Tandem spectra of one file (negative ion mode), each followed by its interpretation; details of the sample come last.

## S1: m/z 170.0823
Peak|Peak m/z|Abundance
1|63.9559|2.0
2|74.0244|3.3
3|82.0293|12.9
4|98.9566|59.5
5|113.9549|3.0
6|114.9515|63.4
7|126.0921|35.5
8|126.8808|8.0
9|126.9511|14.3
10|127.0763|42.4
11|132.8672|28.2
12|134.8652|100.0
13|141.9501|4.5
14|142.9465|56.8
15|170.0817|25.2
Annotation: Mass differences fit HNCO to 127.0763, CO2 to 126.0921. Fragments with one fitting formula: 127.0763 C7H11O2-, 126.0921 C7H12NO-, 82.0293 C4H4NO-.

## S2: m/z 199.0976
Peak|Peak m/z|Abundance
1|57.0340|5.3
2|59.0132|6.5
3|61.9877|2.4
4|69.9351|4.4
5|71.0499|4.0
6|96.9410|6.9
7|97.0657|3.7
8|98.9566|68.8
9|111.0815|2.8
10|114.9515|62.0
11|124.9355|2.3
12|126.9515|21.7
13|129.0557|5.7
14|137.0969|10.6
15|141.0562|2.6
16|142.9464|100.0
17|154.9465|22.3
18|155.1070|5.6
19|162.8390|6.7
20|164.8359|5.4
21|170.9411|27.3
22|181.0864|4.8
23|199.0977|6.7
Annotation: Best ion formula, uncertain: C10H15O4-. Some main peaks are unassigned, so the spectrum may be mixed.

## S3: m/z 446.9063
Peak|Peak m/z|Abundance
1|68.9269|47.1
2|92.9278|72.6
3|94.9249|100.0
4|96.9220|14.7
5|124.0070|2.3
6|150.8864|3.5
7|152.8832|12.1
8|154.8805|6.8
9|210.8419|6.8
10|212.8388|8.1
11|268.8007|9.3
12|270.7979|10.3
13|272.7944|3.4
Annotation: Likely inorganic or metal-containing ion. Confidence 0.80.

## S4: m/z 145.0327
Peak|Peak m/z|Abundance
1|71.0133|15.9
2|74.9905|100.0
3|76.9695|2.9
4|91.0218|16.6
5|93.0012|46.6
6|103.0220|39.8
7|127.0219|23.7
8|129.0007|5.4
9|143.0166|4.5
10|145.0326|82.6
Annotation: Best ion formula, uncertain: C6H9O2S-. Confidence 0.58.
Assigned peaks: 71.0133: C3H3O2- (loss of C3H6S) | 74.9905: C2H3OS- (loss of C4H6O) | 91.0218: C3H7OS- (loss of C3H2O) | 93.0012: C2H5O2S- (loss of C4H4) | 103.0220: C4H7OS- (loss of C2H2O) | 127.0219: C6H7OS- (loss of H2O) | 129.0007: C5H5O2S- (loss of CH4) | 145.0326: C6H9O2S- (precursor)

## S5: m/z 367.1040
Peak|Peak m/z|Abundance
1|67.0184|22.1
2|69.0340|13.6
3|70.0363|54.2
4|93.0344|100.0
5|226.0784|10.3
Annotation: Best ion formula, uncertain: C17H19O9-. Confidence 0.54.
Structure candidates for C17H20O9 [M-H]-, most likely first: Methyl chlorogenate, COC(=O)C1(O)CC(O)C(O)C(OC(=O)C=Cc2ccc(O)c(O)c2)C1: 0.36 | something else: 0.64
Assigned peaks: 67.0184: C4H3O- | 69.0340: C4H5O- | 93.0344: C6H5O-

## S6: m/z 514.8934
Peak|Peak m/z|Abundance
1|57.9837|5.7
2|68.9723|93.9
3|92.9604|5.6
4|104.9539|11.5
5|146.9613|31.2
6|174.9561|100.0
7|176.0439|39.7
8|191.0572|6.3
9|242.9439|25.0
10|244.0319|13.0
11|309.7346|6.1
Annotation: Likely inorganic or metal-containing ion. Confidence 0.65.

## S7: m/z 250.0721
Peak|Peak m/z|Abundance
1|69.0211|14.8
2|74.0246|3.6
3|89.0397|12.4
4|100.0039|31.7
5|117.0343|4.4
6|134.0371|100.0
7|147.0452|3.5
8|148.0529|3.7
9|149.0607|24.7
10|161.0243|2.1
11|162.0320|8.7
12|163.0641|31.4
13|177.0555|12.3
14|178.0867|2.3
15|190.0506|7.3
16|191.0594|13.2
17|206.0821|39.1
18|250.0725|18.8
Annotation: [M-H]- of C12H13NO5; best candidate, uncertain: N-feruloylglycine, COc1cc(C=CC(=O)NCC(=O)O)ccc1O. Class: Carboxylic acids and derivatives. Confidence 0.52.
Structure candidates for C12H13NO5 [M-H]-, most likely first: N-feruloylglycine, COc1cc(C=CC(=O)NCC(=O)O)ccc1O: 0.52 | something else: 0.48
Assigned peaks: 89.0397: C7H5- | 100.0039: C3H2NO3- | 117.0343: C8H5O- | 134.0371: C8H6O2-• | 149.0607: C9H9O2- | 163.0641: C9H9NO2-• | 177.0555: C10H9O3- (loss of C2H3NO2) | 190.0506: C10H8NO3- (loss of C2H4O2) | 191.0594: C10H9NO3-• | 206.0821: C11H12NO3- (loss of CO2) | 250.0725: C12H12NO5- (precursor)

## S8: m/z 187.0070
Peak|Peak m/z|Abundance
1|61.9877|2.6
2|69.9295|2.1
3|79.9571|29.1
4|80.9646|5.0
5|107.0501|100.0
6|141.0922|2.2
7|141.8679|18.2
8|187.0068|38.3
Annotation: Likely p-Cresol sulfate, Cc1ccc(OS(=O)(=O)O)cc1 (C7H8O4S, [M-H]-). Class: Organic sulfuric acids and derivatives. Confidence 0.72.
Structure candidates for C7H8O4S [M-H]-, most likely first: p-Cresol sulfate, Cc1ccc(OS(=O)(=O)O)cc1: 0.72 | o-cresol sulfate, Cc1ccccc1OS(=O)(=O)O: 0.05 | something else: 0.23
Assigned peaks: 80.9646: HO3S- | 107.0501: C7H7O- from *Oc1ccc(C)cc1 | 187.0068: C7H7O4S- (precursor)

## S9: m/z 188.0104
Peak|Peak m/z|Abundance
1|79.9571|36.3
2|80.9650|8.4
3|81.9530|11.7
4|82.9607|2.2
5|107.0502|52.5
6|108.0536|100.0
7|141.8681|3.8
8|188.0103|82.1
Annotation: Mass differences fit SO3 to 108.0536. Fragments with one fitting formula: 107.0502 C7H7O-.

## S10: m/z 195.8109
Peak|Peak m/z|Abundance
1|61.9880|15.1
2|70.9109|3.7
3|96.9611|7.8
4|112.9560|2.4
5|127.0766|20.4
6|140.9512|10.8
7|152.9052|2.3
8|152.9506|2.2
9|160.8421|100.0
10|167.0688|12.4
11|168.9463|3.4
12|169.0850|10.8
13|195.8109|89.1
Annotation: Likely inorganic or metal-containing ion. Confidence 0.65.

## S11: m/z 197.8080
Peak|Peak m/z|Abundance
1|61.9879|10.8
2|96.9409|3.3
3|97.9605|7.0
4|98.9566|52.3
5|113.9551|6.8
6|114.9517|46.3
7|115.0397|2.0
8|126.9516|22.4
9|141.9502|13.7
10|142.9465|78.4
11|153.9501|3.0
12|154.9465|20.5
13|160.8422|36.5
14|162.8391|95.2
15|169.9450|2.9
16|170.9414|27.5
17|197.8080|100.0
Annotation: Likely inorganic or metal-containing ion. Confidence 0.80.

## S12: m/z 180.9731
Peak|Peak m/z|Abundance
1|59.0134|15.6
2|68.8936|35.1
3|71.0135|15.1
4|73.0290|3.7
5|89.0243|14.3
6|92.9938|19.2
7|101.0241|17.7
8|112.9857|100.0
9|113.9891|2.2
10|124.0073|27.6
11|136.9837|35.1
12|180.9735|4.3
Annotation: Mass differences fit CO2 to 136.9837.

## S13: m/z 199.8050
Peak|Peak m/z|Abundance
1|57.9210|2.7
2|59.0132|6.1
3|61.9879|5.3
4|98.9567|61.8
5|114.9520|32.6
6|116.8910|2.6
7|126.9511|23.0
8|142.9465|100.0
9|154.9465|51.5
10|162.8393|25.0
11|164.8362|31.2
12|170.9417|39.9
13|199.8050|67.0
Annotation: Likely inorganic or metal-containing ion. Confidence 0.80.

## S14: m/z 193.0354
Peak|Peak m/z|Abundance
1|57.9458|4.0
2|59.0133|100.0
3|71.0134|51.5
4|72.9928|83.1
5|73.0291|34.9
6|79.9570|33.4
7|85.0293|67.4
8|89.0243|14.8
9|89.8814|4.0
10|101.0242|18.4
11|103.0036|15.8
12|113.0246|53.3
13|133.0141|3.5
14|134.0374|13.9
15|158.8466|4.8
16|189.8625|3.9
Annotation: Tentatively 2,3,4,5-tetrahydroxy-6-oxohexanoic acid, O=CC(O)C(O)C(O)C(O)C(=O)O or a related isomer (C6H10O7, [M-H]-). Class: Organooxygen compounds. Confidence 0.62.
Structure candidates for C6H10O7 [M-H]-, most likely first: 2,3,4,5-tetrahydroxy-6-oxohexanoic acid, O=CC(O)C(O)C(O)C(O)C(=O)O: 0.62 | Glucuronic acid, O=C(O)C1OC(O)C(O)C(O)C1O: 0.15 | 2,3,4-trihydroxy-3-(hydroxymethyl)-5-oxopentanoic acid, O=CC(O)C(O)(CO)C(O)C(=O)O: 0.04 | something else: 0.19
Assigned peaks: 59.0133: C2H3O2- | 71.0134: C3H3O2- | 72.9928: C2HO3- | 73.0291: C3H5O2- | 85.0293: C4H5O2- | 89.0243: C3H5O3- | 101.0242: C4H5O3- (loss of C2H4O4) | 103.0036: C3H3O4- (loss of C3H6O3) | 113.0246: C5H5O3- (loss of CH4O4)

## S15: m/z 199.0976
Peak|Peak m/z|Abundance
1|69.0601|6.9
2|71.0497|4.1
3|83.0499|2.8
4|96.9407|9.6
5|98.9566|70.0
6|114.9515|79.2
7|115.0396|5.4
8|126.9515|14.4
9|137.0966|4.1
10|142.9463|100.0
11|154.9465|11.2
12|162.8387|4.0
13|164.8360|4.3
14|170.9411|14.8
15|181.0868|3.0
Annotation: Best ion formula, uncertain: C10H15O4-. Some main peaks are unassigned, so the spectrum may be mixed.

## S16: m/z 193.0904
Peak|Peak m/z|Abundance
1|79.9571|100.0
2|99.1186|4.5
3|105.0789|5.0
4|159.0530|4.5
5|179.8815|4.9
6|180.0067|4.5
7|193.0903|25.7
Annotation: C8H17O3S-; most likely C8H18O3S as [M-H]-. No structure assigned. Class: Organic sulfonic acids and derivatives. Confidence 0.87.
Structure candidates for C8H18O3S [M-H]-, most likely first: octane-1-sulfonic acid, CCCCCCCCS(=O)(=O)O: 0.49 | something else: 0.51
Assigned peaks: 99.1186: C7H15- (loss of CH2O3S) | 193.0903: C8H17O3S- (precursor)
